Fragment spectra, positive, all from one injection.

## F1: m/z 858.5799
strong (>30%): 184.077
medium (5-30%): 184.119 186.075 191.132 216.156 233.107 284.008 341.313 341.673 422.740 537.405 [C32H58O4P+] 620.411 [C28H63NO11P+] 657.509 665.214 673.520 675.522 702.481 841.583 [C46H84NO10P+•] 854.912 856.566 858.580 [C46H85NO11P+ precursor] 858.591 [C46H85NO11P+ precursor]
Result: Ion C46H85NO11P+, likely [M+H]+ of C46H84NO11P; structure open. This scan alone may not settle the call. tR 577 s.

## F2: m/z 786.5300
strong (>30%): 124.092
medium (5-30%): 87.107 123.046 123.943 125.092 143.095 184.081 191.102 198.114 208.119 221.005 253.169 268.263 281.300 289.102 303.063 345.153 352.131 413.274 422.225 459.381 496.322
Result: Ion formula probably C42H77NO10P+. This scan alone may not settle the call. tR 628 s.

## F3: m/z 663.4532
strong (>30%): 439.206 [C26H32O4P+] 495.263 [C30H40O4P+] 551.328 [C34H48O4P+] 607.389 [C38H56O4P+ (C4H8 lost)]
medium (5-30%): 101.062 186.136 267.089 283.107 315.207 [C17H32O3P+] 321.207 357.001 361.235 383.140 [C22H24O4P+] 440.202 467.387 496.269 526.136 552.325 553.326 608.395 647.441 663.448 [C42H64O4P+ precursor]
Result: Tentatively Tris(2,4-di-tert-butylphenyl)phosphate, CC(C)(C)c1ccc(OP(=O)(Oc2ccc(C(C)(C)C)cc2C(C)(C)C)Oc2ccc(C(C)(C)C)cc2C(C)(C)C)c(C(C)(C)C)c1 (C42H63O4P, [M+H]+). Class: Organic phosphoric acids and derivatives. tR 631 s.
Ranked candidates for C42H63O4P [M+H]+: 54% Tris(2,4-di-tert-butylphenyl)phosphate, CC(C)(C)c1ccc(OP(=O)(Oc2ccc(C(C)(C)C)cc2C(C)(C)C)Oc2ccc(C(C)(C)C)cc2C(C)(C)C)c(C(C)(C)C)c1 | 4% tris(2,6-ditert-butylphenyl) phosphate, CC(C)(C)c1cccc(C(C)(C)C)c1OP(=O)(Oc1c(C(C)(C)C)cccc1C(C)(C)C)Oc1c(C(C)(C)C)cccc1C(C)(C)C | 42% none of these

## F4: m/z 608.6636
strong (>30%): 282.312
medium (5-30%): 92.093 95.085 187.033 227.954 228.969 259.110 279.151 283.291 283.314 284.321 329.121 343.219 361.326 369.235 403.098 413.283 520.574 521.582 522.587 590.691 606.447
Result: Low-mass fragments fit 95.085 C7H11+. tR 723 s.

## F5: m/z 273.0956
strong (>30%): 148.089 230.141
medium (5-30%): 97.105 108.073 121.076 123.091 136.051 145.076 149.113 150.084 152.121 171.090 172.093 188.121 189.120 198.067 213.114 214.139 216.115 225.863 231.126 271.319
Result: Low-mass fragments fit 145.076 C9H9N2+, 123.091 C7H11N2+, 121.076 C7H9N2+. tR 762 s.

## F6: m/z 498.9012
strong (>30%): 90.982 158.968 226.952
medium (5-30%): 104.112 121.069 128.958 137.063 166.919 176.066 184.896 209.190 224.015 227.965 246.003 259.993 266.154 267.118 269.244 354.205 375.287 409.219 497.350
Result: Likely inorganic or metal-containing ion. This scan alone may not settle the call. tR 791 s.

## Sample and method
Organism: Mus musculus
Acquired on: maXis
Study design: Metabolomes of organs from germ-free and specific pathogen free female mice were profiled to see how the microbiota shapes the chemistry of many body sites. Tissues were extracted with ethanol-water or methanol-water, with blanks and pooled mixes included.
Sample: genotype: germ free; health: healthy; extract: ethanol-water (9:1); sex: female; method: extraction ethanol-water (9:1); C18 positive ESI
Project: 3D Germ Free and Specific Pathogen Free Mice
Tags: mouse
MassIVE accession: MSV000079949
